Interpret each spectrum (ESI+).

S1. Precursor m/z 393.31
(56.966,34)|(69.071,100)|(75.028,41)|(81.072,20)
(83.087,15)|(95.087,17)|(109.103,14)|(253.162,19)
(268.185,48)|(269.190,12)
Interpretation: Likely siloxane background ion. A better scan would help confirm this. (p = 0.93). Observed at 78 s.

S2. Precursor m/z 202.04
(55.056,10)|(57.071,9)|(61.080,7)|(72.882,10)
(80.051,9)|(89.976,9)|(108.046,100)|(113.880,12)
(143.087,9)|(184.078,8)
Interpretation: Likely inorganic or metal-containing ion. A better scan would help confirm this. (p = 0.78). Observed at 7 s.

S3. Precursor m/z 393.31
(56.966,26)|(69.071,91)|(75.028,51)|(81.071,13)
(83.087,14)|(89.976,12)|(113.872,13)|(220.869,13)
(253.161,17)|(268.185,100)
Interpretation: Likely siloxane background ion. A better scan would help confirm this. (p = 0.93). Observed at 57 s.

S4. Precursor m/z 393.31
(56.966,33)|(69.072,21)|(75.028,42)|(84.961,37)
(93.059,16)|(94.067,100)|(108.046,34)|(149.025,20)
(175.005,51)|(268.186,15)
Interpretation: Likely siloxane background ion. A better scan would help confirm this. (p = 0.93). Observed at 88 s.

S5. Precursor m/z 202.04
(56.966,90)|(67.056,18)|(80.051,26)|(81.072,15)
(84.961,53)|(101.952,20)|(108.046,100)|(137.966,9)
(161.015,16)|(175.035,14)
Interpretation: Likely inorganic or metal-containing ion. A better scan would help confirm this. (p = 0.78). Observed at 79 s.

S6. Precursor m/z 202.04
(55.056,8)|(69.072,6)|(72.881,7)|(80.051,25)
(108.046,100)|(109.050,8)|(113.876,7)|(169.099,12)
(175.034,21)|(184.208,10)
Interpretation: Likely inorganic or metal-containing ion. A better scan would help confirm this. (p = 0.78). Observed at 18 s.

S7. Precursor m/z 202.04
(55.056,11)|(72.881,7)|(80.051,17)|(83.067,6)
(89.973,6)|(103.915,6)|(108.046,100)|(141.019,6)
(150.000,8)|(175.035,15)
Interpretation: Likely inorganic or metal-containing ion. A better scan would help confirm this. (p = 0.78). Observed at 25 s.

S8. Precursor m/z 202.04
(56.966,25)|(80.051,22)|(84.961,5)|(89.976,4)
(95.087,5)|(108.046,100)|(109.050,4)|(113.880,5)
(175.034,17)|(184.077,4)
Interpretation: Likely inorganic or metal-containing ion. A better scan would help confirm this. (p = 0.78). Observed at 54 s.

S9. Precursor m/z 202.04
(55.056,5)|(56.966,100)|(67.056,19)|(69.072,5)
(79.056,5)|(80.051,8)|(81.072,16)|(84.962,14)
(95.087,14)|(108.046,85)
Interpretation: Likely inorganic or metal-containing ion. A better scan would help confirm this. (p = 0.78). Observed at 65 s.

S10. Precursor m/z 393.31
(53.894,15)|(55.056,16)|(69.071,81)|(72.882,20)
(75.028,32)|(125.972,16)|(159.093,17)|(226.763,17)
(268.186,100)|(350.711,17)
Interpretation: Likely siloxane background ion. A better scan would help confirm this. (p = 0.93). Observed at 67 s.

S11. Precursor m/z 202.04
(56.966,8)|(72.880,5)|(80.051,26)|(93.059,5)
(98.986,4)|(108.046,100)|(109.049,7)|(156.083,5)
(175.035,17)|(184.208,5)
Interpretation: Likely inorganic or metal-containing ion. A better scan would help confirm this. (p = 0.78). Observed at 51 s.

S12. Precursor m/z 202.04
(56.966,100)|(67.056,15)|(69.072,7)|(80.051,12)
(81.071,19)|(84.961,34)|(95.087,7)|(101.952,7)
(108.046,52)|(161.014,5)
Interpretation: Likely inorganic or metal-containing ion. A better scan would help confirm this. (p = 0.78). Observed at 75 s.

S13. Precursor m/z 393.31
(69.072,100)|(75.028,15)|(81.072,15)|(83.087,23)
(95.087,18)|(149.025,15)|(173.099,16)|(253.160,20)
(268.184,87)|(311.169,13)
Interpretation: Likely siloxane background ion. A better scan would help confirm this. (p = 0.93). Observed at 46 s.

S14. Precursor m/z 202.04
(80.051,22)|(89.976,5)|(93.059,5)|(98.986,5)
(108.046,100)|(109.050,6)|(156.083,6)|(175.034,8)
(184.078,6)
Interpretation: Likely inorganic or metal-containing ion. A better scan would help confirm this. (p = 0.78). Observed at 40 s.

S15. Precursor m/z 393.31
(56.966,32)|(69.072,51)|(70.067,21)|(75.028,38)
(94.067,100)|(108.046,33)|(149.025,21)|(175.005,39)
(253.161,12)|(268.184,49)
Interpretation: Likely siloxane background ion. A better scan would help confirm this. (p = 0.93). Observed at 85 s.

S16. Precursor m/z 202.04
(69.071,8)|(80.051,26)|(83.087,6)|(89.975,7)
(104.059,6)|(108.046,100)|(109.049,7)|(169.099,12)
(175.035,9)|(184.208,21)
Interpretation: Likely inorganic or metal-containing ion. A better scan would help confirm this. (p = 0.78). Observed at 22 s.

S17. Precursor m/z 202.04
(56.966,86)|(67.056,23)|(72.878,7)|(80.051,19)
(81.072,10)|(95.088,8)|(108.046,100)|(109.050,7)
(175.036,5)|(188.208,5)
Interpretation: Likely inorganic or metal-containing ion. A better scan would help confirm this. (p = 0.78). Observed at 58 s.

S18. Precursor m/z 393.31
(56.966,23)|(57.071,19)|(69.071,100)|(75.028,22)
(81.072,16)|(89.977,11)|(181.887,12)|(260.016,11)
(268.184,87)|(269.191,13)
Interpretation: Likely siloxane background ion. A better scan would help confirm this. (p = 0.93). Observed at 60 s.

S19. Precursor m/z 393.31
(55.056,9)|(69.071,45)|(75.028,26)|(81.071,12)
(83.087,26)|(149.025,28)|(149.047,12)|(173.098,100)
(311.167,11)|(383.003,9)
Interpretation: Likely siloxane background ion. A better scan would help confirm this. (p = 0.93). Observed at 39 s.

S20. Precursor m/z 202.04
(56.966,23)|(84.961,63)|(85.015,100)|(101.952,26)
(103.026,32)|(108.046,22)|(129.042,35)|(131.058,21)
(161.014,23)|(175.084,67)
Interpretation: Likely inorganic or metal-containing ion. A better scan would help confirm this. (p = 0.78). Observed at 89 s.

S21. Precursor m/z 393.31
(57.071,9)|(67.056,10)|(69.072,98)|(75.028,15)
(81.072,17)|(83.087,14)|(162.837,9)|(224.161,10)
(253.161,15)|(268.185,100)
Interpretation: Likely siloxane background ion. A better scan would help confirm this. (p = 0.93). Observed at 53 s.

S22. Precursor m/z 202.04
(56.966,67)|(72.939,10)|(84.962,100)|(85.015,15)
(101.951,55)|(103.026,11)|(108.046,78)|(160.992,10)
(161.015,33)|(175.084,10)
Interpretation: Likely inorganic or metal-containing ion. A better scan would help confirm this. (p = 0.78). Observed at 86 s.

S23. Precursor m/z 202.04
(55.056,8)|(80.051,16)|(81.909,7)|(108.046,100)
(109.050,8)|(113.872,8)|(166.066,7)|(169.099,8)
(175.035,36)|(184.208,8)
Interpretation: Likely inorganic or metal-containing ion. A better scan would help confirm this. (p = 0.78). Observed at 14 s.

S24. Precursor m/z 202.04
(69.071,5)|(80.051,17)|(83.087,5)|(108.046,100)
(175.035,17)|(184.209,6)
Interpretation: Likely inorganic or metal-containing ion. A better scan would help confirm this. (p = 0.78). Observed at 37 s.

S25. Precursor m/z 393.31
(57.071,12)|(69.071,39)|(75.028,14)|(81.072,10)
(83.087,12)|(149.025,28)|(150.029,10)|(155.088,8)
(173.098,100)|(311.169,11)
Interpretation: Likely siloxane background ion. A better scan would help confirm this. (p = 0.93). Observed at 35 s.

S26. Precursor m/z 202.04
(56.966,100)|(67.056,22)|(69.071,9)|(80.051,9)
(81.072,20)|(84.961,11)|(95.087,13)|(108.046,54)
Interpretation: Likely inorganic or metal-containing ion. A better scan would help confirm this. (p = 0.78). Observed at 68 s.

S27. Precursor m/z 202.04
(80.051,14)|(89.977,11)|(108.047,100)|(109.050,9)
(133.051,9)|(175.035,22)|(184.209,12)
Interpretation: Likely inorganic or metal-containing ion. A better scan would help confirm this. (p = 0.78). Observed at 10 s.

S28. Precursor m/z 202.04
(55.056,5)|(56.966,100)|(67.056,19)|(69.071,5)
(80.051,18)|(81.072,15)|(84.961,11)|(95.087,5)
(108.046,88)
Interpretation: Likely inorganic or metal-containing ion. A better scan would help confirm this. (p = 0.78). Observed at 61 s.

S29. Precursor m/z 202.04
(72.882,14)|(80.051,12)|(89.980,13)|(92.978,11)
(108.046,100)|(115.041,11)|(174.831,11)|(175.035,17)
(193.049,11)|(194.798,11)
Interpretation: Likely inorganic or metal-containing ion. A better scan would help confirm this. (p = 0.78). Observed at 3 s.

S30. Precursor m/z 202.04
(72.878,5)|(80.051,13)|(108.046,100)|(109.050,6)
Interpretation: Likely inorganic or metal-containing ion. A better scan would help confirm this. (p = 0.78). Observed at 48 s.

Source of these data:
The study covers: Bacteria, Fungi
MS platform: Q Exactive Plus
Preparation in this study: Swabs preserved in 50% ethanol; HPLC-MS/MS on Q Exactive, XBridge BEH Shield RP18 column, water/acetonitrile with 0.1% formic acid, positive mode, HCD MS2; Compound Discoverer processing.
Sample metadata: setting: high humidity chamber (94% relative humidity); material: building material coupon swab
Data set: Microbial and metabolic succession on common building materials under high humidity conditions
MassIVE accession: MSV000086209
